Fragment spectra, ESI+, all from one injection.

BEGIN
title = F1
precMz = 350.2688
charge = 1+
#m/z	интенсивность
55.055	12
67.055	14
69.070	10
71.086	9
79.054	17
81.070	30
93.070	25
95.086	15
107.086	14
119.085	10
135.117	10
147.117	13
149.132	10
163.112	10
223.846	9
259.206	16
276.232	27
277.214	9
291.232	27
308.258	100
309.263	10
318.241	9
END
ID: Neutral losses: C2H2O to 308.258, C3H9NO2 to 259.206. Tentative formulas, best first: C21H36NO3+ (score 0.89, explains 85%). If right, neutral C21H35NO3, [M+H]+. If C21H36NO3+: assigned ions: 308.258 C19H34NO2+, 291.232 C19H31O2+, 276.232 C18H30NO+, 259.206 C18H27O+, 163.112 C11H15O+, 149.132 C11H17+, 147.117 C11H15+, 135.117 C10H15+, 119.085 C9H11+, 107.086 C8H11+, 95.086 C7H11+, 93.070 C7H9+, 81.070 C6H9+, 79.054 C6H7+, 71.086 C5H11+, 69.070 C5H9+, 67.055 C5H7+, 55.055 C4H7+. Retention time: 7.4 min.

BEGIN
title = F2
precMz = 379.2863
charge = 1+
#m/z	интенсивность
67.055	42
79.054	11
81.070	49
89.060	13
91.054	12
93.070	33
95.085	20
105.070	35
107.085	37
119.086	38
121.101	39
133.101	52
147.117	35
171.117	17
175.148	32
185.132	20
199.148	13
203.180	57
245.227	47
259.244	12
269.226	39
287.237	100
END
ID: Likely formula C23H38O4 ([M+H]+, ion C23H39O4+). Likely class: Glycerolipids. Estimated probability 0.96. Retention time: 7.4 min.
Annotated peaks: 287.237 = C20H31O+ (C3H8O3 lost) | 269.226 = C20H29+ | 245.227 = C18H29+ | 203.180 = C15H23+ | 199.148 = C15H19+ | 185.132 = C14H17+ | 175.148 = C13H19+ | 171.117 = C13H15+ | 147.117 = C11H15+ | 133.101 = C10H13+ | 121.101 = C9H13+ | 119.086 = C9H11+ | 107.085 = C8H11+ | 105.070 = C8H9+ | 95.085 = C7H11+ | 93.070 = C7H9+ | 91.054 = C7H7+ | 81.070 = C6H9+ | 79.054 = C6H7+ | 67.055 = C5H7+

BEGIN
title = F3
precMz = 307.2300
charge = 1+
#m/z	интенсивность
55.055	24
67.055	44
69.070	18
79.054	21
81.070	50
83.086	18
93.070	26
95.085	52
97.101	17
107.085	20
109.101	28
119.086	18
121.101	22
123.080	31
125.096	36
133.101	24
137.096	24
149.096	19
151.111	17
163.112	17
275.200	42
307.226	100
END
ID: Tentative formulas, best first: C16H35O3S+ (score 0.83, explains 94%). If right, neutral C16H34O3S, [M+H]+. If C16H35O3S+: assigned ions: 151.111 C10H15O+, 137.096 C9H13O+, 133.101 C10H13+, 125.096 C8H13O+, 123.080 C8H11O+, 121.101 C9H13+, 119.086 C9H11+, 109.101 C8H13+, 107.085 C8H11+, 97.101 C7H13+, 95.085 C7H11+, 93.070 C7H9+, 83.086 C6H11+, 81.070 C6H9+, 79.054 C6H7+, 69.070 C5H9+, 67.055 C5H7+, 55.055 C4H7+. Retention time: 7.5 min.

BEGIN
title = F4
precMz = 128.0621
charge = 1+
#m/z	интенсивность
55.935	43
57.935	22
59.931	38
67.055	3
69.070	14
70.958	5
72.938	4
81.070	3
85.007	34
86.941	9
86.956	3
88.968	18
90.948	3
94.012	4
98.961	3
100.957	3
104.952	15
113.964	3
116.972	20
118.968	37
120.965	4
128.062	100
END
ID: Unknown. Retention time: 7.5 min.

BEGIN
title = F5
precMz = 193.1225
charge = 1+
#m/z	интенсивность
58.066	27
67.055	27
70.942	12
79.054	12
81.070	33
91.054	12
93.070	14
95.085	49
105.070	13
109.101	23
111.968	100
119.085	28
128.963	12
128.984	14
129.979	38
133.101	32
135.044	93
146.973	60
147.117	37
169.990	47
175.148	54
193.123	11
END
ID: Likely formula C12H16O2 ([M+H]+, ion C12H17O2+). Estimated probability 0.84. Retention time: 7.6 min.
Annotated peaks: 193.123 = C12H17O2+ (precursor) | 147.117 = C11H15+ (CH2O2 lost) | 135.044 = C8H7O2+ (C4H10 lost) | 133.101 = C10H13+ (C2H4O2 lost) | 119.085 = C9H11+ (C3H6O2 lost) | 109.101 = C8H13+ (C4H4O2 lost) | 105.070 = C8H9+ (C4H8O2 lost) | 95.085 = C7H11+ (C5H6O2 lost) | 93.070 = C7H9+ | 91.054 = C7H7+ | 81.070 = C6H9+ | 79.054 = C6H7+ | 67.055 = C5H7+

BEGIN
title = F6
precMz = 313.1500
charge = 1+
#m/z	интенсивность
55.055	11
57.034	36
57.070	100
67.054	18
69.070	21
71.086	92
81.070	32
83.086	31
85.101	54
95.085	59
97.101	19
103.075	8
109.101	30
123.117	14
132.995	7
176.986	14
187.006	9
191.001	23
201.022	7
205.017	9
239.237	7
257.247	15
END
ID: Low-mass fragments fit 109.101 C8H13+, 97.101 C7H13+, 95.085 C7H11+, 85.101 C6H13+, 83.086 C6H11+, 81.070 C6H9+, 71.086 C5H11+, 69.070 C5H9+, 67.054 C5H7+, 57.070 C4H9+, 57.034 C3H5O+, 55.055 C4H7+. Tentative formulas, best first: C13H21N4O5+ (score 0.20, explains 79%). Retention time: 7.7 min.

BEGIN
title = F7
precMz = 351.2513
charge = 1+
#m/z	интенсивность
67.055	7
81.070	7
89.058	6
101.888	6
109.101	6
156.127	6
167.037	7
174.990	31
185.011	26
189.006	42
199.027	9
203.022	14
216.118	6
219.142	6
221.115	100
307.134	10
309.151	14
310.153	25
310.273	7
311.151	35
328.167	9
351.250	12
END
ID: Low-mass fragments fit 109.101 C8H13+, 81.070 C6H9+, 67.055 C5H7+. Retention time: 7.8 min.

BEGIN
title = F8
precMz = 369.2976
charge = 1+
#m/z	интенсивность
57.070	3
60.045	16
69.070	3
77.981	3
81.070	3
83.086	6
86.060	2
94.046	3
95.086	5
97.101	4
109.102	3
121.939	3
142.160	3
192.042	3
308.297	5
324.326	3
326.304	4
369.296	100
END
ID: Ion formula probably C20H42NaO4+. This ion alone may not settle the call. Retention time: 7.8 min.

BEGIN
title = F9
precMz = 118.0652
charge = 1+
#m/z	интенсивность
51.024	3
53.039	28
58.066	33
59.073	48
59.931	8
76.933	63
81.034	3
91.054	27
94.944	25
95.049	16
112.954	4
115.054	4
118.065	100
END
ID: Composition C8H8N+; not identified further. Retention time: 7.8 min.

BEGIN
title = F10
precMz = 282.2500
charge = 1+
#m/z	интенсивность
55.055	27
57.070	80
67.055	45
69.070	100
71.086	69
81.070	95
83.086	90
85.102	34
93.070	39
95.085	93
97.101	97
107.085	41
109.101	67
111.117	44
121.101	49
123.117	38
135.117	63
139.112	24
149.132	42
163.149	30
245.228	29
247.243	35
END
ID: Low-mass fragments fit 81.070 C6H9+, 71.086 C5H11+, 69.070 C5H9+, 67.055 C5H7+, 57.070 C4H9+. Retention time: 7.9 min.

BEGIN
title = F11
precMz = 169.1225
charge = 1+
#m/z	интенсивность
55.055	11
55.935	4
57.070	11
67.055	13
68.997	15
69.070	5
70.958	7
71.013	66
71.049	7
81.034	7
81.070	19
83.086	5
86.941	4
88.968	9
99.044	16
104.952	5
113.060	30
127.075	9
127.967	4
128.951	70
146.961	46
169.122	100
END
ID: Likely formula C10H16O2 ([M+H]+, ion C10H17O2+). Estimated probability 0.94. Retention time: 8.0 min.
Structure candidates for C10H16O2 [M+H]+, most likely first: dec-1-ene-1,3-dione, CCCCCCCC(=O)C=C=O (0.24) | 4-heptyloxet-2-one, CCCCCCCC1=CC(=O)O1 (0.04) | 3-octylideneoxiran-2-one, CCCCCCCC=C1OC1=O (0.03) | something else (0.69)
Annotated peaks: 169.122 = C10H17O2+ (precursor) | 127.075 = C7H11O2+ (C3H6 lost) | 113.060 = C6H9O2+ (C4H8 lost) | 99.044 = C5H7O2+ (C5H10 lost) | 83.086 = C6H11+ (C4H6O2 lost) | 81.070 = C6H9+ (C4H8O2 lost) | 81.034 = C5H5O+ (C5H12O lost) | 71.049 = C4H7O+ (C6H10O lost) | 71.013 = C3H3O2+ (C7H14 lost) | 69.070 = C5H9+ | 68.997 = C3HO2+ | 67.055 = C5H7+ | 57.070 = C4H9+ | 55.055 = C4H7+

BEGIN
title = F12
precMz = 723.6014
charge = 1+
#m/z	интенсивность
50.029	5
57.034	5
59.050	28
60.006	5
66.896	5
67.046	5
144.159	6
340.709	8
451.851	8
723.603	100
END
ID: Low-mass fragments fit 59.050 C3H7O+, 57.034 C3H5O+. Retention time: 8.9 min.

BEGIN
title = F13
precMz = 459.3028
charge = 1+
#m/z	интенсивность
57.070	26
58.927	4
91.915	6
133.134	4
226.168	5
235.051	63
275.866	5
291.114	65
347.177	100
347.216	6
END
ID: Likely formula C28H43O3P ([M+H]+, ion C28H44O3P+). Likely class: Benzene and substituted derivatives. Estimated probability 0.87. Retention time: 9.1 min.
Structure candidates for C28H43O3P [M+H]+, most likely first: bis(2,4-ditert-butylphenyl) hydrogen phosphite, CC(C)(C)c1ccc(OP(O)Oc2ccc(C(C)(C)C)cc2C(C)(C)C)c(C(C)(C)C)c1 (0.49) | bis(3,5-ditert-butylphenyl) hydrogen phosphite, CC(C)(C)c1cc(OP(O)Oc2cc(C(C)(C)C)cc(C(C)(C)C)c2)cc(C(C)(C)C)c1 (0.03) | bis(3,4-ditert-butylphenyl) hydrogen phosphite, CC(C)(C)c1ccc(OP(O)Oc2ccc(C(C)(C)C)c(C(C)(C)C)c2)cc1C(C)(C)C (0.03) | something else (0.45)
Annotated peaks: 347.177 = C20H28O3P+ | 291.114 = C16H20O3P+ | 235.051 = C12H12O3P+ | 57.070 = C4H9+

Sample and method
Sample origin: Mus musculus
MS platform: Q Exactive
This injection: extract: methanol-water (1:1); sex: female; method: C18 reverse phase, positive ESI, Q Exactive; material: kidney
Project: ABX 3D Mouse Plates 17-21
